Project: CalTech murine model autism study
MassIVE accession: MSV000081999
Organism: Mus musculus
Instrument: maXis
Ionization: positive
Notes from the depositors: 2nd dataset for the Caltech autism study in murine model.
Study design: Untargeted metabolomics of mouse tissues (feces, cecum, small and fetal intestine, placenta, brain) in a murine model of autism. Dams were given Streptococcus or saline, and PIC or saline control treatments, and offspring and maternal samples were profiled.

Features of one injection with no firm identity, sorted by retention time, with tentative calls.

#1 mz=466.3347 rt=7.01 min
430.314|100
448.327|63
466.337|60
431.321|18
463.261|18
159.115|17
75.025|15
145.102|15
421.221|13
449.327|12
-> Losses from the precursor: 2 H2O to 430.314.

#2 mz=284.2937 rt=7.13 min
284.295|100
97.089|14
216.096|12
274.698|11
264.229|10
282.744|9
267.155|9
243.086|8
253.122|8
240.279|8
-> Tentative composition C18H38NO+.

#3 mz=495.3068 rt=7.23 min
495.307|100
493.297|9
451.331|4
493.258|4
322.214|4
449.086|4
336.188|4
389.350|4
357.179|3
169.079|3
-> Ion formula C29H44NaO5+; adduct and structure open. Another ion of the same compound would help confirm this.
